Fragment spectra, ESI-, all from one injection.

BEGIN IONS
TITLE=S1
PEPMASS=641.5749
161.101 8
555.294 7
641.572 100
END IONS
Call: Ion formula probably C39H77O6-. A better scan would help confirm this. RT 10.7 min.

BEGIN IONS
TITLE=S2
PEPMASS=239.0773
118.963 18
150.989 14 C3H3O7- (C5H12O lost)
205.033 19
221.067 100 C8H13O7- (H2O lost)
222.069 18
END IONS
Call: Ion formula probably C8H15O8-. A better scan would help confirm this. RT 10.7 min.

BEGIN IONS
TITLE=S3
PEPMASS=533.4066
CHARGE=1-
473.386 100 C27H53O6- (C2H4O2 lost)
474.388 32
475.385 8
END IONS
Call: Ion formula probably C29H57O8-. This ion alone may not settle the call. RT 10.8 min.

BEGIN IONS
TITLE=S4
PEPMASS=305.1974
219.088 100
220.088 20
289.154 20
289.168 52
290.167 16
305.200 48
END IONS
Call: Ion formula probably C15H29O6-. A better scan would help confirm this. RT 10.8 min.

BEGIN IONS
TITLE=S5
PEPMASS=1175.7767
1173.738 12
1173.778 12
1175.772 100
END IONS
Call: The ion is C73H107O12-. A better scan would help confirm this. RT 10.8 min.

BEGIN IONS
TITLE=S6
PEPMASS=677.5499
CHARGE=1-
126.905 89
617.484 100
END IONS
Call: Reads as inorganic or metal-containing ion. A better scan would help confirm this. RT 10.8 min.

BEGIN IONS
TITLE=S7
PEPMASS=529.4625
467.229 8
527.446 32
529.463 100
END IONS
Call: The ion is C35H61O3-. RT 10.8 min.

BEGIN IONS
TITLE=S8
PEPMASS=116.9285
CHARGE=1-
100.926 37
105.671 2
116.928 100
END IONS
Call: Reads as inorganic or metal-containing ion. A better scan would help confirm this. RT 10.8 min.

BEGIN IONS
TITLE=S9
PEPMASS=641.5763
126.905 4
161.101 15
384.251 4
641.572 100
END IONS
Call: Ion formula probably C39H77O6-. A better scan would help confirm this. RT 10.8 min.

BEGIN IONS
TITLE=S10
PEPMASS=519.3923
473.384 100 C27H53O6- (CH2O2 lost)
474.389 33
475.383 10
END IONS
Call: Ion formula probably C28H55O8-. RT 10.9 min.

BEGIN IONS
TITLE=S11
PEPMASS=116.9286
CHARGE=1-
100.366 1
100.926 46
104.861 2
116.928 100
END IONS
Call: Reads as inorganic or metal-containing ion. A better scan would help confirm this. RT 11.0 min.

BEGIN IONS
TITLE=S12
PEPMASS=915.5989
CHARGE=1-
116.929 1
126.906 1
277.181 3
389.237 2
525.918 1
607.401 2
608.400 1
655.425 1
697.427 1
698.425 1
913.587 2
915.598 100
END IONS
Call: Ion formula probably C56H83O10-. A better scan would help confirm this. RT 11.0 min.

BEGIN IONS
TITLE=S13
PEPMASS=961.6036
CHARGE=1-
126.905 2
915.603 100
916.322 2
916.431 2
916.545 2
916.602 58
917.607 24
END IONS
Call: Ion formula probably C50H90O15P-. RT 11.0 min.

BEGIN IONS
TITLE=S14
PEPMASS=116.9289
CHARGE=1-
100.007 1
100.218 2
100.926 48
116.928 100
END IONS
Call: Reads as inorganic or metal-containing ion. A better scan would help confirm this. RT 11.0 min.

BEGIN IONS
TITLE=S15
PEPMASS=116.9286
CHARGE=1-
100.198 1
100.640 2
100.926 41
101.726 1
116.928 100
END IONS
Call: Reads as inorganic or metal-containing ion. A better scan would help confirm this. RT 11.0 min.

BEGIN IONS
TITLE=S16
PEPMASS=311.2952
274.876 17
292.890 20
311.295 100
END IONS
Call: Ion formula probably C20H39O2-. RT 11.0 min.

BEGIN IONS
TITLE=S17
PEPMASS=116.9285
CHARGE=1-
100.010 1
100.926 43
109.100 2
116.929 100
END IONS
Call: Reads as inorganic or metal-containing ion. A better scan would help confirm this. RT 11.1 min.

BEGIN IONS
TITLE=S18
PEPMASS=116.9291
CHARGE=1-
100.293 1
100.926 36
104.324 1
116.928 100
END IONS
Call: Reads as inorganic or metal-containing ion. A better scan would help confirm this. RT 11.1 min.

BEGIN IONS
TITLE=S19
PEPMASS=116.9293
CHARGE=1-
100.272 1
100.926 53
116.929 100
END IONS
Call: Reads as inorganic or metal-containing ion. A better scan would help confirm this. RT 11.1 min.

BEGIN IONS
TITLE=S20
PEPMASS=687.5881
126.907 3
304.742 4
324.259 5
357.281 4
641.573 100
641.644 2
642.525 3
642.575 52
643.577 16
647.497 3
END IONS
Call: Reads as inorganic or metal-containing ion. RT 11.1 min.

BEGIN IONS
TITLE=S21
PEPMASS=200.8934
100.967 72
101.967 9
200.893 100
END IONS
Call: Reads as inorganic or metal-containing ion. RT 11.6 min.

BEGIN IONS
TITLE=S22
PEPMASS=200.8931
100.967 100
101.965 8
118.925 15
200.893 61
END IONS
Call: Reads as inorganic or metal-containing ion. A better scan would help confirm this. RT 11.6 min.

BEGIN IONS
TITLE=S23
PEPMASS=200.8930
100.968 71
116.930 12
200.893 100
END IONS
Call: Reads as inorganic or metal-containing ion. A better scan would help confirm this. RT 11.7 min.

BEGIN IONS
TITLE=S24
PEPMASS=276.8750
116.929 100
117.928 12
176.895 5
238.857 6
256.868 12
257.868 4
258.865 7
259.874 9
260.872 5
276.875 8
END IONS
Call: Reads as inorganic or metal-containing ion. RT 11.7 min.

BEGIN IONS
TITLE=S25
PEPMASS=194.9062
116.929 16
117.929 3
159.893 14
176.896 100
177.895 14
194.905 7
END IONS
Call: Reads as inorganic or metal-containing ion. RT 12.0 min.

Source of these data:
Species: Asparagopsis taxiformis
Instrument: Bruker timsTOF
Time: Spring
Material: gametophyte thalli
Sampling year: 2022
Sample: sample source: sample; month: 4; fractiontype: B'
Study: Seasonal Signatures in Asparagopsis taxiformis (Rhodophyta) Holobiont: Linking Epiphytic Microbial Communities, Metabolite Profiles, and Bioactivity
